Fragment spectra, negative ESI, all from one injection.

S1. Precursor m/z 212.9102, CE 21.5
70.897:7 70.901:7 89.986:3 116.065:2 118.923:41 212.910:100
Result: Likely inorganic or metal-containing ion. tR 22.4 min.

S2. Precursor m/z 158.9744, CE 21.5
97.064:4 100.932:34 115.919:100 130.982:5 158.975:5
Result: Likely inorganic or metal-containing ion. tR 22.4 min.

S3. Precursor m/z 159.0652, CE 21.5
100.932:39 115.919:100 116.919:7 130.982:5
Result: Likely inorganic or metal-containing ion. The spectrum may be mixed. tR 22.4 min.

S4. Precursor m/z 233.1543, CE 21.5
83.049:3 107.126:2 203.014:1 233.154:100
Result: Likely inorganic or metal-containing ion. This scan alone may not settle the call. tR 22.4 min.

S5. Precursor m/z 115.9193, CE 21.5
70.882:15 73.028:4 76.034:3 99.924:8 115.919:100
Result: Likely inorganic or metal-containing ion. tR 22.4 min.

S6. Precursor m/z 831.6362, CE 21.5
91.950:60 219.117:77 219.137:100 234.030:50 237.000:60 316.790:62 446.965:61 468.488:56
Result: Best ion formula, uncertain: C50H87O9-. This scan alone may not settle the call. tR 22.4 min.

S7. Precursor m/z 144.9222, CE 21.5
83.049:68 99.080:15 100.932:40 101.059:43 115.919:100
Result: Likely inorganic or metal-containing ion. The spectrum may be mixed. tR 22.4 min.

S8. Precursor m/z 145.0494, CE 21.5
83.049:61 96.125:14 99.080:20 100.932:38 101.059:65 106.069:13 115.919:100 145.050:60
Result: Likely inorganic or metal-containing ion. This scan alone may not settle the call. The spectrum may be mixed. tR 22.4 min.

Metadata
Source: Solanum lycopersicum
Instrument: Thermo Q Exactive Plus Orbitrap
Study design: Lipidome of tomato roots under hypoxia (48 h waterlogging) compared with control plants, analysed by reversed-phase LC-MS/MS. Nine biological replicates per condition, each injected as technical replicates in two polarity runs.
Strain: Moneymaker
Treatment: control (no waterlogging)
Method: C30 reversed phase, negative mode
Extract: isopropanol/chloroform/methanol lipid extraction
Material: roots
Title: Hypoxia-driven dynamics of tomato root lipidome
